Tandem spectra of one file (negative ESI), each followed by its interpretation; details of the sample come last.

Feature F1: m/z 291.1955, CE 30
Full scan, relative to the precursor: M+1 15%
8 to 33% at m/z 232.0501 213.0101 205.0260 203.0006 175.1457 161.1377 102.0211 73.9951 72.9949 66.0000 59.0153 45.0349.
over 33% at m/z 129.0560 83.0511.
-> Ion formula C18H27O3-; adduct and structure open. A better scan would help confirm this. Some main peaks are unassigned, so the spectrum may be mixed. RT 1.2 min.

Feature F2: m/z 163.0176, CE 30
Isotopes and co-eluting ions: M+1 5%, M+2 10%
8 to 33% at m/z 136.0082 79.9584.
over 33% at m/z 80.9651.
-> Likely formula C4H8N2O3S ([M-H]-, ion C4H7N2O3S-). RT 1.2 min.
Peak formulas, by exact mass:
  80.9651: HO3S- loss of C4H6N2
  136.0082: C3H6NO3S- loss of HCN
Possible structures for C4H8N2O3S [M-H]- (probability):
  2-(cyanomethylamino)ethanesulfonic acid, N#CCNCCS(=O)(=O)O, p=0.24
  N#CC(N)CCS(=O)(=O)O (in silico), p=0.04
  none of these, p=0.72

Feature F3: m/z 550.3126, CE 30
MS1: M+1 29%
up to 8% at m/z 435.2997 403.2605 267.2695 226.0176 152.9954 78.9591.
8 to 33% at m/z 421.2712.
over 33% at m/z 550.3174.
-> Tentatively the lipid PS O-20:1 (C26H50NO9P, [M-H]-). RT 1.2 min.
Peak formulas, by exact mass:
  78.9591: O3P-
  152.9954: C3H6O5P-
  403.2605: C21H40O5P- loss of C5H9NO4
  421.2712: C21H42O6P- loss of C5H7NO3
  550.3174: C26H49NO9P- precursor

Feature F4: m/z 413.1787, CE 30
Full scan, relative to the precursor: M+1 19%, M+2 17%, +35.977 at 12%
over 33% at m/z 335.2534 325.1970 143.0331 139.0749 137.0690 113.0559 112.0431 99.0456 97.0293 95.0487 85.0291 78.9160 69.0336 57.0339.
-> Low-mass fragments fit 57.0339 C3H5O-. RT 1.2 min.

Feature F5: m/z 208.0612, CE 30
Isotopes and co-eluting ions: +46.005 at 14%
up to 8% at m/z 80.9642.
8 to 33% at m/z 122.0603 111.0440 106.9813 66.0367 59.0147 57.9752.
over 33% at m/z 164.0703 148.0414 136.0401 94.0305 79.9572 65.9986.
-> Tentative composition C10H10NO4-. RT 1.2 min.
Peak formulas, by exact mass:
  59.0147: C2H3O2- loss of C8H7NO2
  65.9986: C3NO- loss of C7H10O3
  94.0305: C5H4NO- loss of C5H6O3
  111.0440: C6H7O2- loss of C4H3NO2
  122.0603: C7H8NO- loss of C3H2O3
  136.0401: C7H6NO2- loss of C3H4O2
  148.0414: C8H6NO2- loss of C2H4O2
  164.0703: C9H10NO2- loss of CO2

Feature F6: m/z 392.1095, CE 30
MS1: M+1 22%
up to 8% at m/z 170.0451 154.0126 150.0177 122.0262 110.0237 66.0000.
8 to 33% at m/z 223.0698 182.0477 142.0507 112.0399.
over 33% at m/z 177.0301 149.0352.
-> Candidate ion formulas, none certain: C17H18N3O8-, score 0.69. If right, neutral C17H19N3O8, [M-H]-. Under C17H18N3O8-: assigned ions: 177.0301 C8H5N2O3-, 149.0352 C7H5N2O2-, 142.0507 C6H8NO3-, 112.0399 C5H6NO2-, 110.0237 C5H4NO2-. RT 1.2 min.

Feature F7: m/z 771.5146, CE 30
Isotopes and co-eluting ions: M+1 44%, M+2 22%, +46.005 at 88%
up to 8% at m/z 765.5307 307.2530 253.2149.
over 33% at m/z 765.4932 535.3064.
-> Tentative composition C42H76O10P-. A better scan would help confirm this. RT 1.2 min.

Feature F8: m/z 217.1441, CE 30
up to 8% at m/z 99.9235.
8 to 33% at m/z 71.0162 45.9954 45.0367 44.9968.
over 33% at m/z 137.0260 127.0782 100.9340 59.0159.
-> Ion formula C11H21O4-; adduct and structure open. A better scan would help confirm this. Some main peaks are unassigned, so the spectrum may be mixed. The spectrum may be mixed. RT 1.2 min.

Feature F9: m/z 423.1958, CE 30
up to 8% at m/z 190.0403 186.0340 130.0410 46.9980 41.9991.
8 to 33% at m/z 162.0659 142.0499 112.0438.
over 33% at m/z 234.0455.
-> Tentative composition C20H30F3O6-. Another ion of the same compound would help confirm this. Some main peaks are unassigned, so the spectrum may be mixed. The spectrum may be mixed. RT 1.2 min.

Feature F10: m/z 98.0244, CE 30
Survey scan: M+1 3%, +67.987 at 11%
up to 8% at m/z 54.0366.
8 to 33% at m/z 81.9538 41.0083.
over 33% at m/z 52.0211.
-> Tentative composition C4H4NO2-. RT 1.3 min.

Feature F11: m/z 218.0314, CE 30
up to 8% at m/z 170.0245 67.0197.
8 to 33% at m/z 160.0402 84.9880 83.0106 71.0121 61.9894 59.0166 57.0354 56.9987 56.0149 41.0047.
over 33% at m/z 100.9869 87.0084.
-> Likely formula C6H7NO5 ([M+HCOO]-, ion C7H8NO7-). Another ion of the same compound would help confirm this. RT 1.3 min.
Peak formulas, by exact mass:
  41.0047: C2HO- loss of C5H7NO6
  56.0149: C2H2NO- loss of C5H6O6
  56.9987: C2HO2- loss of C5H7NO5
  57.0354: C3H5O- loss of C4H3NO6
  67.0197: C4H3O- loss of C3H5NO6
  87.0084: C3H3O3- loss of C4H5NO4
  100.9869: C3HO4- loss of C4H7NO3

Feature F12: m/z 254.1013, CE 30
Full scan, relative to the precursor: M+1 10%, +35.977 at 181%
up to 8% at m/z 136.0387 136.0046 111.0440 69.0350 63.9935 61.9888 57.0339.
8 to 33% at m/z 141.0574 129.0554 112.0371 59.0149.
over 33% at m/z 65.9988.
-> Likely formula C12H17NO5 ([M-H]-, ion C12H16NO5-). RT 1.2 min.
Peak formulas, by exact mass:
  57.0339: C3H5O- loss of C9H11NO4
  59.0149: C2H3O2- loss of C10H13NO3
  65.9988: C3NO- loss of C9H16O4
  69.0350: C4H5O- loss of C8H11NO4
  129.0554: C6H9O3- loss of C6H7NO2
  136.0387: C7H6NO2- loss of C5H10O3

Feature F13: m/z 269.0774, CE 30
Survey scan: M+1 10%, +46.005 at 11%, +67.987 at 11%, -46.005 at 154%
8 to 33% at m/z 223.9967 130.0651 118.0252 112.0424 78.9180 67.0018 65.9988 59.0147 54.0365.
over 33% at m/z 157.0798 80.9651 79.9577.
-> Losses from the precursor: C8H13NO5 to 65.9988. Low-mass fragments fit 59.0147 C2H3O2-. RT 1.2 min.

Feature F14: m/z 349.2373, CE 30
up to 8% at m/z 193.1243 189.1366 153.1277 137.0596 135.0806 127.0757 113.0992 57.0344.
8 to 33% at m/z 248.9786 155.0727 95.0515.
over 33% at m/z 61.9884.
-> Tentative composition C21H33O4-. Some main peaks are unassigned, so the spectrum may be mixed. The spectrum may be mixed. RT 1.2 min.

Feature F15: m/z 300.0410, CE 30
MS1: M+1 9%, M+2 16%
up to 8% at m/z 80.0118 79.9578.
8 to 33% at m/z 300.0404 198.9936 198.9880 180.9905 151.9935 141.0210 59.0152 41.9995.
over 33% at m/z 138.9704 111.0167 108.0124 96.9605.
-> Likely formula C8H15NO9S ([M-H]-, ion C8H14NO9S-). Likely class: Organooxygen compounds. RT 1.2 min.
Peak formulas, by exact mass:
  41.9995: CNO-
  59.0152: C2H3O2-
  96.9605: HO4S-
  108.0124: C2H6NO2S- loss of C6H8O7
  138.9704: C2H3O5S- loss of C6H11NO4
  141.0210: C3H9O4S- loss of C5H5NO5
  300.0404: C8H14NO9S- precursor
Possible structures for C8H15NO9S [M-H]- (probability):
  N-Acetylglucosamine 6-sulfate, CC(=O)NC1C(O)OC(COS(=O)(=O)O)C(O)C1O, p=0.38
  CC(=O)NC1C(O)OC(CO)C(OS(=O)(=O)O)C1O, p=0.04
  none of these, p=0.58

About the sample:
Mass spectrometer: ABI Sciex 6600 TripleTOF
Preparation in this study: Frozen holobiont ground, extracted with methanol/acetonitrile/water (2:2:1), dried, reconstituted in acetonitrile/water; HILIC (BEH Amide) LC-MS/MS on TripleTOF 6600, IDA, positive and negative modes.
Sample: run type: pooled QC; method: HILIC, negative mode; chromatography: HILIC; ACQUITY UPLC BEH Amide (100 x 2.1mm,1.7um); material: Holobiont; sample source: holobiont
Title: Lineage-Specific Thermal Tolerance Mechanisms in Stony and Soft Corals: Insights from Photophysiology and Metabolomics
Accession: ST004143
